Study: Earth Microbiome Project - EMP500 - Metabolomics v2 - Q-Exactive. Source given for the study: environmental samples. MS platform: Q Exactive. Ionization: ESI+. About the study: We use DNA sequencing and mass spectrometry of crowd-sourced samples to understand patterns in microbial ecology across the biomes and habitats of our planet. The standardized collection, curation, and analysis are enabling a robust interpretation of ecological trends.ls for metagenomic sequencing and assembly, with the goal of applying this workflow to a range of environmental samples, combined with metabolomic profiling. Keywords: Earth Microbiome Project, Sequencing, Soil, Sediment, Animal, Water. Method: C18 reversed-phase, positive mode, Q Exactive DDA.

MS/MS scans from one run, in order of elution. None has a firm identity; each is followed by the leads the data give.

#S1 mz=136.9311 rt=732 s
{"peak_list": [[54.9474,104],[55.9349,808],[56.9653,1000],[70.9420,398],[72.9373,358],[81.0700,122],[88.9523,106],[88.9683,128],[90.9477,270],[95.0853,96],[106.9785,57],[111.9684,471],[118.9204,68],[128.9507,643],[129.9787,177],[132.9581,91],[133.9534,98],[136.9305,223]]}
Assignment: Reads as inorganic or metal-containing ion.

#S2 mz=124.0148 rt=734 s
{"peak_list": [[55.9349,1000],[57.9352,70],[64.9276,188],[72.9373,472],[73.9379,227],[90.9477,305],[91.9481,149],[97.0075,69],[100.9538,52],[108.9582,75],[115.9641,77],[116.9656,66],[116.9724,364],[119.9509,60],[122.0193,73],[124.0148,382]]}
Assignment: Reads as inorganic or metal-containing ion.

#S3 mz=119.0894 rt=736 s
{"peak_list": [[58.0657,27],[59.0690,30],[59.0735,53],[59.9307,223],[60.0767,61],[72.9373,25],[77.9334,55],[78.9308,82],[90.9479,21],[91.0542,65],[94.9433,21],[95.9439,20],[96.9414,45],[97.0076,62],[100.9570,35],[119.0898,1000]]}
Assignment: Precursor loses C2H4O2 to 59.0690.

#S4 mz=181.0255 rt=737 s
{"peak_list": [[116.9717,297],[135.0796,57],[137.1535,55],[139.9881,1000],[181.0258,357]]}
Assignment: Reads as inorganic or metal-containing ion. A better scan would help confirm this.

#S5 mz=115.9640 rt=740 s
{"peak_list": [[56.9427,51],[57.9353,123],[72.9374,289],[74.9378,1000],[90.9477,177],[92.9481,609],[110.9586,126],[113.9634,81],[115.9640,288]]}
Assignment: Reads as inorganic or metal-containing ion.

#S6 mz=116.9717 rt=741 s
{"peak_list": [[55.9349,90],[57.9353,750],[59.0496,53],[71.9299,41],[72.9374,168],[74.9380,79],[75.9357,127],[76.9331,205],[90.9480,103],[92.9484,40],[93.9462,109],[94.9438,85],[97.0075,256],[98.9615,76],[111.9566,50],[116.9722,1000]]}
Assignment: Reads as inorganic or metal-containing ion.

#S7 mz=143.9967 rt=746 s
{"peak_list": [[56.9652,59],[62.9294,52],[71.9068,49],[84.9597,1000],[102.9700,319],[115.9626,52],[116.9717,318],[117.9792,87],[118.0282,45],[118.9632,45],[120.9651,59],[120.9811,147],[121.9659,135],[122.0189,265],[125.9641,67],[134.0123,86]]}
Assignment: Reads as inorganic or metal-containing ion.

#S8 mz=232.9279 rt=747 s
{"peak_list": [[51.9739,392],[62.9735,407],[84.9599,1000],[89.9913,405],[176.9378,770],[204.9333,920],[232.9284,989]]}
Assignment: Reads as inorganic or metal-containing ion. A better scan would help confirm this.
